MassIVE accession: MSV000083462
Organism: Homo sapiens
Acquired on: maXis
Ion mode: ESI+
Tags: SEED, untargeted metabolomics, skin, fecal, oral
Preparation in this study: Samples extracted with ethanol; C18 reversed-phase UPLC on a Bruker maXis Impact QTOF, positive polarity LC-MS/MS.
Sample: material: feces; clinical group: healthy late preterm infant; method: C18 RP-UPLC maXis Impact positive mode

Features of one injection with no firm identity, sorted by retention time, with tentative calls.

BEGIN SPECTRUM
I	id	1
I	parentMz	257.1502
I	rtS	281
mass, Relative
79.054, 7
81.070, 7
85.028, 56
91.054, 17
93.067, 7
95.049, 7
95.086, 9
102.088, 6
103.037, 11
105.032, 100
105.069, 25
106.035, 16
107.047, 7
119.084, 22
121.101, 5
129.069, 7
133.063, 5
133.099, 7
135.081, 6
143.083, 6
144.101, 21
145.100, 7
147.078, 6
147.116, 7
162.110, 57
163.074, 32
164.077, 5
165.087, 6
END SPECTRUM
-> Composition C17H21O2+; not identified further. A better scan would help confirm this. (p = 0.92).
Peaks: 163.074 C10H11O2+ (C7H10 lost); 147.116 C11H15+; 147.078 C10H11O+; 145.100 C11H13+; 135.081 C9H11O+; 129.069 C10H9+; 121.101 C9H13+; 119.084 C9H11+; 105.069 C8H9+; 105.032 C7H5O+; 95.086 C7H11+; 95.049 C6H7O+; 91.054 C7H7+; 85.028 C4H5O2+; 81.070 C6H9+; 79.054 C6H7+

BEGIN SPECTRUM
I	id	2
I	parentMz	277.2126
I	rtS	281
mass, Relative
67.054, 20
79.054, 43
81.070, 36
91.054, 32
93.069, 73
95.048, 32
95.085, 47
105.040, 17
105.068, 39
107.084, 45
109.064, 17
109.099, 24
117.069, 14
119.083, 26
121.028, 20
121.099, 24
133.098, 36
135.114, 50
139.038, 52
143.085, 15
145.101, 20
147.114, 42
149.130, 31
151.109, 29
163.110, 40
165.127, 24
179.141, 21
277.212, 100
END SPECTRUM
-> Tentative composition C16H30NaO2+. (p = 0.72).
Peaks: 277.212 C16H30NaO2+ (precursor); 165.127 C11H17O+; 163.110 C9H16NaO+; 151.109 C8H16NaO+; 95.048 C6H7O+; 93.069 C7H9+; 91.054 C7H7+; 81.070 C6H9+; 79.054 C6H7+; 67.054 C5H7+

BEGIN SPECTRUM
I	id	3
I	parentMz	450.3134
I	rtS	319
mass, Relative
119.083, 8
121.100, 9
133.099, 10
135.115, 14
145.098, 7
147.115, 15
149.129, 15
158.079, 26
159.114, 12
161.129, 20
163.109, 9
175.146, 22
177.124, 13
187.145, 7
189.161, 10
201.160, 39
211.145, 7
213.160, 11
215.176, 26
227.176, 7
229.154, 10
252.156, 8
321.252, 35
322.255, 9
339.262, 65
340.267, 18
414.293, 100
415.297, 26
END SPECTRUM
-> Mass differences fit 2 H2O to 414.293. No confident formula. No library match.

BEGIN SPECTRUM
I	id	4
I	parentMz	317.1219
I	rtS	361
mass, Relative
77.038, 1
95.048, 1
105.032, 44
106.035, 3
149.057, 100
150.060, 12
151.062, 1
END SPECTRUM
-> Tentative composition C14H21O8+. This spectrum alone may not be enough to confirm it. Much of the strong signal is not assigned to this ion.

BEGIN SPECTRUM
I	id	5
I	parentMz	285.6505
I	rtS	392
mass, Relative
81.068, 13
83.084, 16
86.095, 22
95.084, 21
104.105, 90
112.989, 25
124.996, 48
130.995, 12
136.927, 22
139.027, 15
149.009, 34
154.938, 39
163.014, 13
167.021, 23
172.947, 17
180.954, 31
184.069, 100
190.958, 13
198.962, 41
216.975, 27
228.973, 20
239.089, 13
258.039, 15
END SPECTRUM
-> By mass alone: 83.084 C6H11+. No confident formula. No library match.

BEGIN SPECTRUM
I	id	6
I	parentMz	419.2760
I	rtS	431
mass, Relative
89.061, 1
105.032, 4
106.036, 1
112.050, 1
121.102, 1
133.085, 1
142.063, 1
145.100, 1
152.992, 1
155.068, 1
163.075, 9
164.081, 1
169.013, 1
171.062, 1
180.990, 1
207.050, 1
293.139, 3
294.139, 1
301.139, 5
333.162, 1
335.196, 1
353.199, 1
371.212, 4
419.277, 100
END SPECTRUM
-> By mass alone: 121.102 C9H13+, 89.061 C4H9O2+. No confident formula. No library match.

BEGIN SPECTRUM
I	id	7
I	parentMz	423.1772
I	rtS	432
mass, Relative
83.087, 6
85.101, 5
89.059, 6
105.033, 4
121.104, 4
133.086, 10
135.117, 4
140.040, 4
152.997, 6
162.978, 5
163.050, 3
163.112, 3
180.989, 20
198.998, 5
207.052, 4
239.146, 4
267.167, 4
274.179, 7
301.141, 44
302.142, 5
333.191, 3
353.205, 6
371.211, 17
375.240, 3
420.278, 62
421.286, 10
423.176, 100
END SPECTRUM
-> By mass alone: 135.117 C10H15+, 89.059 C4H9O2+, 85.101 C6H13+. No confident formula. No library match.

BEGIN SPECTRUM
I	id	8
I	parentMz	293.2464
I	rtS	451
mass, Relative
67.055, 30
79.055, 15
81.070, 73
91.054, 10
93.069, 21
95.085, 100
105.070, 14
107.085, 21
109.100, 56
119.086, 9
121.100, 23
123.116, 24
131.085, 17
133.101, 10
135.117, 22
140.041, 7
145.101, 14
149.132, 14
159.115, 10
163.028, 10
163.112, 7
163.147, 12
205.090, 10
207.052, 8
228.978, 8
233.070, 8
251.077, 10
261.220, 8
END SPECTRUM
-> Tentative composition C19H33O2+. A better scan would help confirm this. (p = 0.76).
Peaks: 261.220 C18H29O+ (CH4O lost); 163.147 C12H19+; 163.112 C11H15O+; 159.115 C12H15+; 149.132 C11H17+; 145.101 C11H13+; 135.117 C10H15+; 133.101 C10H13+; 131.085 C10H11+; 123.116 C9H15+; 121.100 C9H13+; 119.086 C9H11+; 109.100 C8H13+; 107.085 C8H11+; 105.070 C8H9+; 95.085 C7H11+; 93.069 C7H9+; 91.054 C7H7+; 81.070 C6H9+; 79.055 C6H7+; 67.055 C5H7+

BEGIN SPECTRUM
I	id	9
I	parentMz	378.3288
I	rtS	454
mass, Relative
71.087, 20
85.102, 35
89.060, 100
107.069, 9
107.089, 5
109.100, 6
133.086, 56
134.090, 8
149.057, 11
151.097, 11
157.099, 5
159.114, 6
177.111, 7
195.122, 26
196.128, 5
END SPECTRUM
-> By mass alone: 107.069 C4H11O3+, 89.060 C4H9O2+, 85.102 C6H13+, 71.087 C5H11+. Possible markers: 89.060 (polyethylene glycol unit). No confident formula. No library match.

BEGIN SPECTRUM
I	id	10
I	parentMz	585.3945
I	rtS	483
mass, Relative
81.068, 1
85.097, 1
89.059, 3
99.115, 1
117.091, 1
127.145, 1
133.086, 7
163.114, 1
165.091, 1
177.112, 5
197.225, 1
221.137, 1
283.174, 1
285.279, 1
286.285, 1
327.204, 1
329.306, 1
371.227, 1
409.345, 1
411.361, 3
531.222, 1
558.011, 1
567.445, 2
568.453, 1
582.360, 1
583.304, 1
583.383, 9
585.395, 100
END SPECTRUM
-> Tentative composition C30H58NaO9+. This spectrum alone may not be enough to confirm it. (p = 0.57).
Peaks: 585.395 C30H58NaO9+ (precursor); 371.227 C16H35O9+; 329.306 C20H41O3+; 327.204 C14H31O8+; 285.279 C18H37O2+; 283.174 C12H27O7+; 221.137 C10H21O5+; 197.225 C14H29+; 177.112 C8H17O4+; 165.091 C10H13O2+; 133.086 C6H13O3+; 117.091 C6H13O2+; 99.115 C7H15+; 89.059 C4H9O2+
Structure candidates for C30H58O9 [M+Na]+, most likely first: CCCCCCCCCCCCCCCCCC(=O)OCCOCCOCCOCCOCCOCC(=O)O, p=37%; other, p=63%

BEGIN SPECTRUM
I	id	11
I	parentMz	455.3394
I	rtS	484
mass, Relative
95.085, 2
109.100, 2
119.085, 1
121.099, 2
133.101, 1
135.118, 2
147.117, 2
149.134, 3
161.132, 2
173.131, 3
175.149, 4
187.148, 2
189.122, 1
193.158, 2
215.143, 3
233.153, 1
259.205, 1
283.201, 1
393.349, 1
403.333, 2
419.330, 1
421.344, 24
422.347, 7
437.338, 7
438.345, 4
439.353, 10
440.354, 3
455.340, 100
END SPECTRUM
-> By mass alone: 149.134 C11H17+, 147.117 C11H15+, 135.118 C10H15+, 133.101 C10H13+. No confident formula. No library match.

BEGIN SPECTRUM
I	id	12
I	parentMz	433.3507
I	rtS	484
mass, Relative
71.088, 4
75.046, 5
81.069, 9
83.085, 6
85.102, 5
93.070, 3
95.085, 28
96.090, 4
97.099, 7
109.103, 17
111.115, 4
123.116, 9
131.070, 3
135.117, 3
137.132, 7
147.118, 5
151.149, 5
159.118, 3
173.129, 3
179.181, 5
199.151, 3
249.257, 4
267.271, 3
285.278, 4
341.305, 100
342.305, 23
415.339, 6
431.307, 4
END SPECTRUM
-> Tentatively 3-(2,3-Dihydroxypropoxy)-2-hydroxypropyl stearate, CCCCCCCCCCCCCCCCCC(=O)OCC(O)COCC(O)CO or a related isomer (C24H48O6, [M+H]+). Class: Glycerolipids. (p = 0.53).
Peaks: 415.339 C24H47O5+ (H2O lost); 341.305 C21H41O3+ (C3H8O3 lost); 179.181 C13H23+; 151.149 C11H19+; 147.118 C11H15+; 137.132 C10H17+; 123.116 C9H15+; 109.103 C8H13+; 97.099 C7H13+; 95.085 C7H11+; 85.102 C6H13+; 83.085 C6H11+; 81.069 C6H9+
Structure candidates for C24H48O6 [M+H]+, most likely first: 3-(2,3-Dihydroxypropoxy)-2-hydroxypropyl stearate, CCCCCCCCCCCCCCCCCC(=O)OCC(O)COCC(O)CO, p=53%; [2-(2,3-dihydroxypropoxy)-3-hydroxypropyl] octadecanoate, CCCCCCCCCCCCCCCCCC(=O)OCC(CO)OCC(O)CO, p=9%; CC(C)CCCCCCCCCCCCCCC(=O)OCC(O)COCC(O)CO, p=4%; CCCCCCCCCCCCCCCCCC(=O)OC(CO)COCC(O)CO, p=3%; other, p=31%

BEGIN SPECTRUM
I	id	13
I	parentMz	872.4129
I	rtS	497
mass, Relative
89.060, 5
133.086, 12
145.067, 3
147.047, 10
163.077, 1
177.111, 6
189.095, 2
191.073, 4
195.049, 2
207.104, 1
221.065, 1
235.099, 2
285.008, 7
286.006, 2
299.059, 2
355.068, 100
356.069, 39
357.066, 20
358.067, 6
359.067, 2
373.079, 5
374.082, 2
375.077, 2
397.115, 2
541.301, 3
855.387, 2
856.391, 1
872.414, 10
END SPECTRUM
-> Likely siloxane background ion. (p = 0.95)

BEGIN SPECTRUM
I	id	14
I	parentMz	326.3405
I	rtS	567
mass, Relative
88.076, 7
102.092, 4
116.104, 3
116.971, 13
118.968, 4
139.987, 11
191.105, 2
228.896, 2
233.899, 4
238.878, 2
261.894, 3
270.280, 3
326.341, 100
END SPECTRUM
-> Tentative composition C21H44NO+. A better scan would help confirm this.

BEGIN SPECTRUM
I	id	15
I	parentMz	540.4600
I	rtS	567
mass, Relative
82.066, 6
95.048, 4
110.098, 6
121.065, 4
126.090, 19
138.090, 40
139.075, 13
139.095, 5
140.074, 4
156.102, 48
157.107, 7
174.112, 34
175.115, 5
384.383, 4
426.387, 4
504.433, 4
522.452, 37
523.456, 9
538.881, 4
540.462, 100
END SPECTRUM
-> Probably Cer 32:2;O4, C32H61NO5, as [M+H]+. (p = 0.86).
Peaks: 540.462 C32H62NO5+ (precursor); 522.452 C32H60NO4+ (H2O lost); 384.383 C24H50NO2+; 174.112 C8H16NO3+; 156.102 C8H14NO2+; 139.075 C8H11O2+; 138.090 C8H12NO+; 126.090 C7H12NO+; 121.065 C8H9O+; 110.098 C7H12N+; 95.048 C6H7O+; 82.066 C5H8N+

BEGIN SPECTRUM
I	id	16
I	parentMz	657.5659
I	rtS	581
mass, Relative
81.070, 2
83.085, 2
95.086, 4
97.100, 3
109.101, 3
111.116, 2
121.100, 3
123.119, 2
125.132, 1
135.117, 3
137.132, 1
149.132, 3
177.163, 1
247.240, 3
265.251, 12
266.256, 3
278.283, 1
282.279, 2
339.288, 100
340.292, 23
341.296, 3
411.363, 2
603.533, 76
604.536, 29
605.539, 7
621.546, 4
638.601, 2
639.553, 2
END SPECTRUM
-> Tentative composition C39H77O7+.
Peaks: 603.533 C39H71O4+ (3 H2O lost); 339.288 C21H39O3+; 265.251 C18H33O+

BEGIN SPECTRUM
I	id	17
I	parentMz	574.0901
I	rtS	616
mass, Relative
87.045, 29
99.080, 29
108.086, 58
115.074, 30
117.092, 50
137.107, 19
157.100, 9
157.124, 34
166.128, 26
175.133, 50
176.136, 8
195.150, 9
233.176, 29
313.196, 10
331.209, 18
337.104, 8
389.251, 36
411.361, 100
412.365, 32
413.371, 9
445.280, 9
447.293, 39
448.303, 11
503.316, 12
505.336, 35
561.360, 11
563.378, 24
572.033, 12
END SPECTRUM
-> By mass alone: 157.124 C9H17O2+, 87.045 C4H7O2+. No confident formula. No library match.

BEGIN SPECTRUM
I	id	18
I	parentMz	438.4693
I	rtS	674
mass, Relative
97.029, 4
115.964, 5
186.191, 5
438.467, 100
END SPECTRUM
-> Tentative composition C29H60NO+. A better scan would help confirm this.
